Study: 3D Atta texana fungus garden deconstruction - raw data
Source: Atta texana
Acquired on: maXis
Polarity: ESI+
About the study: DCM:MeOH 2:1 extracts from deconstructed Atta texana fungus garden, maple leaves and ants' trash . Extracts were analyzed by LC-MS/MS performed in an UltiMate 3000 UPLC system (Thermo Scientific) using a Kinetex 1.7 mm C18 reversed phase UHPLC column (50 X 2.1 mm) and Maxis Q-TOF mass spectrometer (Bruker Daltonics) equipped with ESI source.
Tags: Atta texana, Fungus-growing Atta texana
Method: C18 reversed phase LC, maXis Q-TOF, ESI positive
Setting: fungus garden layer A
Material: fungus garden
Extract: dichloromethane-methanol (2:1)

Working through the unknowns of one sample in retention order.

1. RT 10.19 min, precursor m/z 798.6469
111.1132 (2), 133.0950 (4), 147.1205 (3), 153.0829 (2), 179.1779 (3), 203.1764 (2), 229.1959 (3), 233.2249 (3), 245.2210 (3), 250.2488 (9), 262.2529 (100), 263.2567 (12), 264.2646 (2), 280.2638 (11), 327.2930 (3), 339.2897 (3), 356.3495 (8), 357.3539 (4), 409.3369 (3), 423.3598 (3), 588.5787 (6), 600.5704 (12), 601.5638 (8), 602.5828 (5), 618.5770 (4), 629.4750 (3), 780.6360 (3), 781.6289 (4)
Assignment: Likely formula C46H87NO9 ([M+H]+, ion C46H88NO9+). Likely class: Sphingolipids. Estimated probability 0.82.
Peaks: 262.2529 = C18H32N+; 280.2638 = C18H34NO+; 600.5704 = C40H74NO2+

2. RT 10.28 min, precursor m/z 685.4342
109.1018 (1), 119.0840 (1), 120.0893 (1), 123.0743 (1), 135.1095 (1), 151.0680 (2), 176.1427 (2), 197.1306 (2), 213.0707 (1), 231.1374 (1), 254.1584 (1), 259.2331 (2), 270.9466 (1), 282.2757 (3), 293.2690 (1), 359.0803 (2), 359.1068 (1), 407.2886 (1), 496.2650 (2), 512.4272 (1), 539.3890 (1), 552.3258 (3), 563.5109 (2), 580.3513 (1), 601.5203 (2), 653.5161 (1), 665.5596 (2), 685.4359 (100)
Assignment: Composition C42H63NaO4P+; not identified further. Another ion of the same compound would help confirm this.

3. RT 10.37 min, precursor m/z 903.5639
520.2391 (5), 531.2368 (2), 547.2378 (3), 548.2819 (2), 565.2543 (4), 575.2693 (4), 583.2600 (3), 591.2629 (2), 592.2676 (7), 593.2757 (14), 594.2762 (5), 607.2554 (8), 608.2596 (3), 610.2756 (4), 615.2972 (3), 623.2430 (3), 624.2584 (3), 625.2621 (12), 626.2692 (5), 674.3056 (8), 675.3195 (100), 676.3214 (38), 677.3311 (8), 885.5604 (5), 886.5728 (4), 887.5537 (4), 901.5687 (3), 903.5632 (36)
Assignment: Likely formula C55H74N4O7 ([M+H]+, ion C55H75N4O7+). A better scan would help confirm this. Estimated probability 0.82.
Peaks: 592.2676 = C37H38NO6+; 593.2757 = C35H37N4O5+; 607.2554 = C35H35N4O6+; 625.2621 = C35H37N4O7+; 675.3195 = C40H43N4O6+; 677.3311 = C40H45N4O6+; 903.5632 = precursor

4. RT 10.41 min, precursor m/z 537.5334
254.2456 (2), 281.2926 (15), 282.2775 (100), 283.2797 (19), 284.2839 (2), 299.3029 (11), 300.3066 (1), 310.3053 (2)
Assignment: Tentatively N-[2-(hexadecanoylamino)ethyl]hexadecanamide, CCCCCCCCCCCCCCCC(=O)NCCNC(=O)CCCCCCCCCCCCCCC or a related isomer (C34H68N2O2, [M+H]+). Likely class: Fatty Acyls. A better scan would help confirm this. Estimated probability 0.61.
Candidates for C34H68N2O2 [M+H]+, with the chance of each: N-[2-(hexadecanoylamino)ethyl]hexadecanamide, CCCCCCCCCCCCCCCC(=O)NCCNC(=O)CCCCCCCCCCCCCCC (61%); 2-hexyl-N-[2-(2-hexyldecanoylamino)ethyl]decanamide, CCCCCCCCC(CCCCCC)C(=O)NCCNC(=O)C(CCCCCC)CCCCCCCC (3%); other (36%)
Peaks: 282.2775 = C18H36NO+

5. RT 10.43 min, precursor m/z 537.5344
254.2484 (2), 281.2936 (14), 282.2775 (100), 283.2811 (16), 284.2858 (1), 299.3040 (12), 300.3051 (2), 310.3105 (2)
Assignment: Tentatively N-[2-(hexadecanoylamino)ethyl]hexadecanamide, CCCCCCCCCCCCCCCC(=O)NCCNC(=O)CCCCCCCCCCCCCCC or a related isomer (C34H68N2O2, [M+H]+). Likely class: Fatty Acyls. Estimated probability 0.68.
Candidates for C34H68N2O2 [M+H]+, with the chance of each: N-[2-(hexadecanoylamino)ethyl]hexadecanamide, CCCCCCCCCCCCCCCC(=O)NCCNC(=O)CCCCCCCCCCCCCCC (68%); other (32%)
Peaks: 281.2936 = C18H37N2+; 282.2775 = C18H36NO+; 299.3040 = C18H39N2O+

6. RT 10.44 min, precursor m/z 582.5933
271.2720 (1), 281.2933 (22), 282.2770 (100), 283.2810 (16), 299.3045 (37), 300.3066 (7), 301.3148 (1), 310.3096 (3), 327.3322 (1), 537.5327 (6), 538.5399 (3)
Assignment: Best ion formula, uncertain: C36H76N3O2+. A better scan would help confirm this.

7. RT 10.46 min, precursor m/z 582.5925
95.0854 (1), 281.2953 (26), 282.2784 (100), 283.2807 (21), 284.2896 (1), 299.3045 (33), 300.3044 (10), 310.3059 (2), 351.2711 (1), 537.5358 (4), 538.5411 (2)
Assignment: [M+NH4]+ of C36H72N2O2; probably N-[2-(hexadecanoylamino)ethyl]octadecanamide, CCCCCCCCCCCCCCCCCC(=O)NCCNC(=O)CCCCCCCCCCCCCCC or a near isomer. Estimated probability 0.71.
Candidates for C36H72N2O2 [M+NH4]+, with the chance of each: N-[2-(hexadecanoylamino)ethyl]octadecanamide, CCCCCCCCCCCCCCCCCC(=O)NCCNC(=O)CCCCCCCCCCCCCCC (71%); other (29%)
Peaks: 281.2953 = C18H37N2+; 282.2784 = C18H36NO+; 299.3045 = C18H39N2O+; 537.5358 = C34H69N2O2+ loss of C2H7N

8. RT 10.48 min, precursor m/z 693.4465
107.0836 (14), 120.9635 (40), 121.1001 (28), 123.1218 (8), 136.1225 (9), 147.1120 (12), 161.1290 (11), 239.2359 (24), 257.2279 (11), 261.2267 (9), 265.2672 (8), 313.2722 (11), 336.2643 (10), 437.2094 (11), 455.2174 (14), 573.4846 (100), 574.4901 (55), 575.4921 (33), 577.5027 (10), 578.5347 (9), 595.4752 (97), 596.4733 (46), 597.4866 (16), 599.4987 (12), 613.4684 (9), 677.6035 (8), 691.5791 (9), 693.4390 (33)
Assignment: Best ion formula, uncertain: C37H67NaO8P+. Another ion of the same compound would help confirm this. Estimated probability 0.52.
Peaks: 121.1001 = C9H13+; 239.2359 = C16H31O+; 313.2722 = C19H37O3+; 573.4846 = C35H66NaO4+; 597.4866 = C37H66NaO4+ loss of HO4P; 693.4390 = precursor

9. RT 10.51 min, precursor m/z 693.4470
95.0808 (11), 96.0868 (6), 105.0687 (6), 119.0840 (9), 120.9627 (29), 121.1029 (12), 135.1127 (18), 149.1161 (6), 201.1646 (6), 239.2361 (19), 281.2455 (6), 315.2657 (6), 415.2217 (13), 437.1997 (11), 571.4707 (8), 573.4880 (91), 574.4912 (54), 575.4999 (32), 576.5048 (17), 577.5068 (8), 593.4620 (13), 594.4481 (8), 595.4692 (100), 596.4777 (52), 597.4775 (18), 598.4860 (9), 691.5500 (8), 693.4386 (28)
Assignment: Mass differences fit H3PO4 to 595.4692. Small ions: 135.1127 C5H15N2O2+. No confident formula. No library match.

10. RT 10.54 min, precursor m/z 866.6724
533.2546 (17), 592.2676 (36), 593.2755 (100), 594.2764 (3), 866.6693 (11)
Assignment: Best ion formula, uncertain: C48H93NNaO10+. Another ion of the same compound would help confirm this. Some main peaks are unassigned, so the spectrum may be mixed.

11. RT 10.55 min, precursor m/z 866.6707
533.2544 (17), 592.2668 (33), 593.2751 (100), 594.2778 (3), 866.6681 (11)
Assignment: Composition C48H93NNaO10+; not identified further. Another ion of the same compound would help confirm this. Some main peaks are unassigned, so the spectrum may be mixed.

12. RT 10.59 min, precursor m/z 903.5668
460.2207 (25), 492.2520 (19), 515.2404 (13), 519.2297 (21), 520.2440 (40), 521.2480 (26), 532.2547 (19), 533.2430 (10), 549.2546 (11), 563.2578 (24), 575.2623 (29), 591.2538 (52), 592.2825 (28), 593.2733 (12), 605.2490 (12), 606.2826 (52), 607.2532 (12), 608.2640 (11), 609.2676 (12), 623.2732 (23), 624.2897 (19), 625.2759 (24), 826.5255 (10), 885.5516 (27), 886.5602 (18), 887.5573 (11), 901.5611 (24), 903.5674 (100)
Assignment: Likely formula C55H74N4O7 ([M+H]+, ion C55H75N4O7+). A better scan would help confirm this. Estimated probability 0.71.
Peaks: 460.2207 = C27H30N3O4+; 492.2520 = C33H34NO3+; 515.2404 = C32H35O6+; 519.2297 = C33H31N2O4+; 520.2440 = C29H34N3O6+; 532.2547 = C31H36N2O6+•; 533.2430 = C34H33N2O4+; 592.2825 = C36H38N3O5+; 593.2733 = C35H37N4O5+; 605.2490 = C36H35N3O6+•; 606.2826 = C38H40NO6+; 607.2532 = C35H35N4O6+; 608.2640 = C37H38NO7+; 609.2676 = C35H37N4O6+; 623.2732 = C37H39N2O7+; 625.2759 = C36H39N3O7+•; 885.5516 = C55H73N4O6+ loss of H2O; 886.5602 = C55H74N4O6+•

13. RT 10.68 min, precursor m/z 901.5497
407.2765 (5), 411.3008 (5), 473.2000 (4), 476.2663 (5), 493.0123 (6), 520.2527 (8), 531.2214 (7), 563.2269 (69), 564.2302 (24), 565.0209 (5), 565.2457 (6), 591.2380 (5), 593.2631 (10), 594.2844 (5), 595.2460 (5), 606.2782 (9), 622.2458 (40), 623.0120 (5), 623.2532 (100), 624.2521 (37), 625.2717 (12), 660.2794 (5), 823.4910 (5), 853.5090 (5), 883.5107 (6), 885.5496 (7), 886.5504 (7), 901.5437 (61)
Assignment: Best ion formula, uncertain: C55H73N4O7+.

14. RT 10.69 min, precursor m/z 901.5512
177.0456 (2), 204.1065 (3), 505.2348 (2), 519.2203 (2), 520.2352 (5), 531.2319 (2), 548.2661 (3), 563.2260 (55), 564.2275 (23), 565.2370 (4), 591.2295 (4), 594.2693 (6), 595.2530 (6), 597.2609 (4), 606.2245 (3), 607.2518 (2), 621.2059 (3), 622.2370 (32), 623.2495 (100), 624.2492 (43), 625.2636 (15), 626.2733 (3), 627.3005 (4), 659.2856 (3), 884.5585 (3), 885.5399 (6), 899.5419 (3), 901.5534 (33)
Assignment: Likely formula C55H72N4O7 ([M+H]+, ion C55H73N4O7+). Estimated probability 0.71.
Candidates for C55H72N4O7 [M+H]+, with the chance of each: C=CC1=C(C)C2=NC1=CC1=NC(=C(CC)C1=CO)C=c1[nH]c3c(c1C)C(=O)C(O)(C(=O)OC)C=3C1=NC(=C2)C(C)C1CCC(=O)OCC=C(C)CCCC(C)CCCC(C)CCCC(C)C (21%); C=CC1=C(C)C2=NC1=CC1=NC(=CC3=NC4=C(C5=NC(=C2)C(C)C5CCC(=O)OCC=C(C)CCCC(C)CCCC(C)CCCC(C)C)C2(C(=O)OC)OOC2(O)C4=C3C)C(CC)=C1C (10%); C=CC1=C(C)C2=NC1=CC1=NC(=CC3=NC4=C(C5=NC(=C2)C(C)C5CCC(=O)OCC=C(C)CCCC(C)CCCC(C)CCCC(C)C)C(O)(C(=O)OC)OC(=O)C4=C3C)C(CC)=C1C (in silico) (4%); other (65%)
Peaks: 563.2260 = C33H31N4O5+; 595.2530 = C34H35N4O6+; 623.2495 = C35H35N4O7+; 625.2636 = C35H37N4O7+; 901.5534 = precursor

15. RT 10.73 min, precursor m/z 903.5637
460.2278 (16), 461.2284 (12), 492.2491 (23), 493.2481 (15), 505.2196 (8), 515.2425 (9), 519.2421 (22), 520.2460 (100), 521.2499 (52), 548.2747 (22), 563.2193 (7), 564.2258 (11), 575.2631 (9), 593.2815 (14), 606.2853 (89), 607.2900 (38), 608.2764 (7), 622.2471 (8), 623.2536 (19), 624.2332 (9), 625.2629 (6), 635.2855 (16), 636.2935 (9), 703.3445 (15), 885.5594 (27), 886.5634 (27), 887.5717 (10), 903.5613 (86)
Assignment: Likely formula C55H74N4O7 ([M+H]+, ion C55H75N4O7+). A better scan would help confirm this. Estimated probability 0.70.
Peaks: 460.2278 = C32H30NO2+; 461.2284 = C24H33N2O7+; 492.2491 = C28H34N3O5+; 493.2481 = C32H33N2O3+; 505.2196 = C30H33O7+; 519.2421 = C34H33NO4+•; 521.2499 = C29H35N3O6+•; 548.2747 = C31H38N3O6+; 563.2193 = C34H31N2O6+; 564.2258 = C34H32N2O6+•; 575.2631 = C35H35N4O4+; 606.2853 = C38H40NO6+; 608.2764 = C36H38N3O6+; 625.2629 = C35H37N4O7+; 635.2855 = C37H39N4O6+; 636.2935 = C39H42NO7+; 886.5634 = C55H74N4O6+•; 903.5613 = precursor

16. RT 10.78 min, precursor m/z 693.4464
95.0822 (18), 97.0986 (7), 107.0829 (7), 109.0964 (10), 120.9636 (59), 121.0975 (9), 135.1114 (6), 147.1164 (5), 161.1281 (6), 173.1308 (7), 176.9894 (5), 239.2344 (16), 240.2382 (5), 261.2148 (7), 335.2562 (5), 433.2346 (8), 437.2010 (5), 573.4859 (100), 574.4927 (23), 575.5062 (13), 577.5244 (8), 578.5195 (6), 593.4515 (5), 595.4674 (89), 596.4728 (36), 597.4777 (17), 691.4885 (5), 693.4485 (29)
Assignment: Likely the lipid PA 34:3 (C37H67O8P, [M+Na]+). Another ion of the same compound would help confirm this. Estimated probability 0.72.
Peaks: 147.1164 = C11H15+; 433.2346 = C21H38O7P+; 573.4859 = C35H66NaO4+; 595.4674 = C37H64NaO4+ loss of H3PO4; 693.4485 = precursor

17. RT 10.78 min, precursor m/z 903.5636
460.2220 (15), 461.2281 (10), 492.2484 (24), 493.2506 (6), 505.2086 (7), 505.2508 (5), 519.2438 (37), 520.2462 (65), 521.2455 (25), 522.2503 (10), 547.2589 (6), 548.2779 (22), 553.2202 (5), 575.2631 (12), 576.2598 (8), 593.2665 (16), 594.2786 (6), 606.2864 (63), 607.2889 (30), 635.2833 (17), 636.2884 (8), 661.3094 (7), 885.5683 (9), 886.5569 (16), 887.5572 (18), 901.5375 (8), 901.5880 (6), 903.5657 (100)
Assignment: Best ion formula, uncertain: C55H75N4O7+. A better scan would help confirm this. Estimated probability 0.73.
Peaks: 460.2220 = C27H30N3O4+; 492.2484 = C28H34N3O5+; 505.2086 = C27H29N4O6+; 505.2508 = C33H33N2O3+; 521.2455 = C33H33N2O4+; 547.2589 = C35H35N2O4+; 553.2202 = C34H33O7+; 575.2631 = C35H35N4O4+; 593.2665 = C36H37N2O6+; 606.2864 = C38H40NO6+; 635.2833 = C37H39N4O6+; 886.5569 = C55H74N4O6+•; 903.5657 = precursor

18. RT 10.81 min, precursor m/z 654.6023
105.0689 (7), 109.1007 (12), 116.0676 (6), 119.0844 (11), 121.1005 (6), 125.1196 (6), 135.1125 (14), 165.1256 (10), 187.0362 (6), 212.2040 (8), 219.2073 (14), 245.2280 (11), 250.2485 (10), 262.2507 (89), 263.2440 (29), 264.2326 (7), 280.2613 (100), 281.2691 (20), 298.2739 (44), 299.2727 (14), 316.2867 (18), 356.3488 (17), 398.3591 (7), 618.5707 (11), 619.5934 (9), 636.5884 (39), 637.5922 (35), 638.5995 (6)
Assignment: Composition C40H80NO5+; not identified further. A better scan would help confirm this.

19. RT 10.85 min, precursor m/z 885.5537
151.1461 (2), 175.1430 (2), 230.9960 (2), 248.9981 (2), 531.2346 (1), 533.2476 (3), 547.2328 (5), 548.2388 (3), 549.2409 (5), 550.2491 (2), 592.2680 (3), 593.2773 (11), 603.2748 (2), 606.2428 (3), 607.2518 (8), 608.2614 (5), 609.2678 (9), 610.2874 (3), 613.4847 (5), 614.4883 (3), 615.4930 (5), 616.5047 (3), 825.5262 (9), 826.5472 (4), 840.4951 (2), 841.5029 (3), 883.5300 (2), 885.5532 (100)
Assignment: Best ion formula, uncertain: C55H73N4O6+. Estimated probability 0.58.
Candidates for C55H72N4O6 [M+H]+, with the chance of each: Pheophytin-b, C=Cc1c(C)c2cc3nc(c4c5[nH]c(cc6nc(cc1[nH]2)C(C=O)=C6CC)c(C)c5C(=O)C4C(=O)OC)C(CCC(=O)OCC=C(C)CCCC(C)CCCC(C)CCCC(C)C)C3C (19%); other (81%)
Peaks: 175.1430 = C8H19N2O2+; 531.2346 = C30H33N3O6+•; 547.2328 = C33H31N4O4+; 548.2388 = C33H32N4O4+•; 550.2491 = C39H34O3+•; 592.2680 = C37H38NO6+; 593.2773 = C35H37N4O5+; 603.2748 = C39H39O6+; 607.2518 = C35H35N4O6+; 608.2614 = C35H36N4O6+•; 609.2678 = C35H37N4O6+; 614.4883 = C37H64N3O4+; 615.4930 = C46H63+; 825.5262 = C53H69N4O4+ loss of C2H4O2; 826.5472 = C54H72N3O4+ loss of CHNO2; 840.4951 = C53H66N3O6+ loss of C2H7N; 841.5029 = C53H67N3O6+•; 885.5532 = precursor
